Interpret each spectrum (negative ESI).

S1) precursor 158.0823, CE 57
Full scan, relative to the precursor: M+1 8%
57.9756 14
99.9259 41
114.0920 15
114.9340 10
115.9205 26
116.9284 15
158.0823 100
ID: Reads as inorganic or metal-containing ion. It comes off at 162 s.

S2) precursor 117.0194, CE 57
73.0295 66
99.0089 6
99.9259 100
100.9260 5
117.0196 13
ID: Likely Succinic acid, O=C(O)CCC(=O)O (C4H6O4, [M-H]-). The spectrum may be mixed. It comes off at 165 s.

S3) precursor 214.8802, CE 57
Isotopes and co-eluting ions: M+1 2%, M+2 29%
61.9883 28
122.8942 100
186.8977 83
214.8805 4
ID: Reads as inorganic or metal-containing ion. It comes off at 164 s.

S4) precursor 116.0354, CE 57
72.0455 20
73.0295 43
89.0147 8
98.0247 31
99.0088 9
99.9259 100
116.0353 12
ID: Ion formula C4H6NO3-; adduct and structure open. The spectrum may be mixed. It comes off at 166 s.

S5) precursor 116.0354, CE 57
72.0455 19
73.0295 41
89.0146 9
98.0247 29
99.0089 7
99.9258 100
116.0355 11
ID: Ion formula C4H6NO3-; adduct and structure open. The spectrum may be mixed. It comes off at 161 s.

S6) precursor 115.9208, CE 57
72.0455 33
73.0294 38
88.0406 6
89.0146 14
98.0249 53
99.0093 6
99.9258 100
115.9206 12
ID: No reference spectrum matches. No formula scored well. The spectrum may be mixed. It comes off at 161 s.

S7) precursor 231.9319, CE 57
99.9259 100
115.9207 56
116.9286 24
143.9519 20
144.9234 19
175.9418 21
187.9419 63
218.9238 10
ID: Reads as inorganic or metal-containing ion. It comes off at 158 s.

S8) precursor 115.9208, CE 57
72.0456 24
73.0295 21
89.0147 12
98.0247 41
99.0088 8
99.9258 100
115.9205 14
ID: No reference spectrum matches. No formula scored well. The spectrum may be mixed. It comes off at 166 s.

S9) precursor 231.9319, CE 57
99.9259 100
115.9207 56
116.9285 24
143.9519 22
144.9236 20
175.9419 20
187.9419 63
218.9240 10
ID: Reads as inorganic or metal-containing ion. It comes off at 163 s.

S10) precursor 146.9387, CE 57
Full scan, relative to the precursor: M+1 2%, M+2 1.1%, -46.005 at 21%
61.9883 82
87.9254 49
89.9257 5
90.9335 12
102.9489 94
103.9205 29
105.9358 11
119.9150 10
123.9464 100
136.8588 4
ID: Reads as inorganic or metal-containing ion. It comes off at 159 s.

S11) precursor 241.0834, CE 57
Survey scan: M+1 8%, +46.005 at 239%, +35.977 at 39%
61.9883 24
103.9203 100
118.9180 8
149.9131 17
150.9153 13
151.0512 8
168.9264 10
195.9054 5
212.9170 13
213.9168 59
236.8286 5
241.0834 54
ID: Reads as inorganic or metal-containing ion. It comes off at 160 s.

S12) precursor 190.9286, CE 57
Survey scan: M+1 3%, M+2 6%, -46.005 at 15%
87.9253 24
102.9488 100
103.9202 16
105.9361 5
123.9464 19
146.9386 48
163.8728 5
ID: Reads as inorganic or metal-containing ion. It comes off at 158 s.

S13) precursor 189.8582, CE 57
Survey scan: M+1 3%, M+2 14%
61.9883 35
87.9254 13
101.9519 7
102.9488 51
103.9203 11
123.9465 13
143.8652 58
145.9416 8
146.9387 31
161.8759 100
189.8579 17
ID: Reads as inorganic or metal-containing ion. It comes off at 165 s.

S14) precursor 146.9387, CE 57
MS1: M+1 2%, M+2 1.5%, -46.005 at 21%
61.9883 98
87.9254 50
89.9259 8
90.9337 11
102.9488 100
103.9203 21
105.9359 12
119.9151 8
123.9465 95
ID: Reads as inorganic or metal-containing ion. It comes off at 164 s.

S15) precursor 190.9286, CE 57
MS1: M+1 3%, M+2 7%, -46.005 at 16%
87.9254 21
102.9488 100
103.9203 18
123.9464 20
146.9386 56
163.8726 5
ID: Reads as inorganic or metal-containing ion. It comes off at 163 s.

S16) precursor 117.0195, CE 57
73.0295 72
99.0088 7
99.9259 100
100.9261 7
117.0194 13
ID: Likely Succinic acid, O=C(O)CCC(=O)O (C4H6O4, [M-H]-). The spectrum may be mixed. It comes off at 160 s.

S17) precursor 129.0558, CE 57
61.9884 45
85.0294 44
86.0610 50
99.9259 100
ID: Tentative composition C6H9O3-. Some main peaks are unassigned, so the spectrum may be mixed. The spectrum may be mixed. It comes off at 158 s.

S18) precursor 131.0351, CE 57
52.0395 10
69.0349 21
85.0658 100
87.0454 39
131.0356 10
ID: Likely formula C5H8O4 ([M-H]-, ion C5H7O4-). The spectrum may be mixed. It comes off at 159 s.

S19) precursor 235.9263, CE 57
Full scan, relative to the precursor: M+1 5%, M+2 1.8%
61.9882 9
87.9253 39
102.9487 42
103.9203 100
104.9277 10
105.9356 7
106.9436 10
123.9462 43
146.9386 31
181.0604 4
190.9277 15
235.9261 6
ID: Reads as inorganic or metal-containing ion. It comes off at 165 s.

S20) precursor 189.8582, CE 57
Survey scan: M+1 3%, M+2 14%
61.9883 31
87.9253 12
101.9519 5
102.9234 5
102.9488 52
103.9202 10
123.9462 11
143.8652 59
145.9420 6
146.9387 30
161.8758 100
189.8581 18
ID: Reads as inorganic or metal-containing ion. It comes off at 160 s.

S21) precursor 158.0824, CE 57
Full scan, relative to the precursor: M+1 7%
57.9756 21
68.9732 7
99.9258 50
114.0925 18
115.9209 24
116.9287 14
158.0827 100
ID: Reads as inorganic or metal-containing ion. It comes off at 157 s.

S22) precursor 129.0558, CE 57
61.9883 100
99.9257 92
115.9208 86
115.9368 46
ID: Tentative composition C6H9O3-. Some main peaks are unassigned, so the spectrum may be mixed. The spectrum may be mixed. It comes off at 163 s.

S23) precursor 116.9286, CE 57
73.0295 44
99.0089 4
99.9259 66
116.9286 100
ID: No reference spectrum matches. No formula scored well. The spectrum may be mixed. It comes off at 160 s.

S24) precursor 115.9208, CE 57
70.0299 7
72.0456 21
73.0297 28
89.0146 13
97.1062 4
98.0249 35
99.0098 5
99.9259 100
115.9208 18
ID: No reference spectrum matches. No formula scored well. The spectrum may be mixed. It comes off at 156 s.

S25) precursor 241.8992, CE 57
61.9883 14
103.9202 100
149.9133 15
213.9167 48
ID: Reads as inorganic or metal-containing ion. It comes off at 164 s.

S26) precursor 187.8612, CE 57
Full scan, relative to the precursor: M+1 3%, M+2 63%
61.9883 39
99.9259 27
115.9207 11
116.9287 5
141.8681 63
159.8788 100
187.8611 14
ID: Reads as inorganic or metal-containing ion. It comes off at 164 s.

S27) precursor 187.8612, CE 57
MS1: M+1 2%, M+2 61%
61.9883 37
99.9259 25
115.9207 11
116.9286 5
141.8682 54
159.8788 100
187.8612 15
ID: Reads as inorganic or metal-containing ion. It comes off at 159 s.

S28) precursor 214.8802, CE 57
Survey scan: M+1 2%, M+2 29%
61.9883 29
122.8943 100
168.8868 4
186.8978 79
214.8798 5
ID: Reads as inorganic or metal-containing ion. It comes off at 159 s.

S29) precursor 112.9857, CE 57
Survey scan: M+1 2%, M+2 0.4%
68.9958 100 CF3- (CO2 lost)
ID: Likely Trifluoroacetic acid, O=C(O)C(F)(F)F (C2HF3O2, [M-H]-). This scan alone may not settle the call. It comes off at 158 s.
Ranked candidates for C2HF3O2 [M-H]-: 76% Trifluoroacetic acid, O=C(O)C(F)(F)F; 24% not listed

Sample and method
Species named by the depositors: Eggerthella lenta
MS platform: Thermo Q Exactive HF hybrid Orbitrap
This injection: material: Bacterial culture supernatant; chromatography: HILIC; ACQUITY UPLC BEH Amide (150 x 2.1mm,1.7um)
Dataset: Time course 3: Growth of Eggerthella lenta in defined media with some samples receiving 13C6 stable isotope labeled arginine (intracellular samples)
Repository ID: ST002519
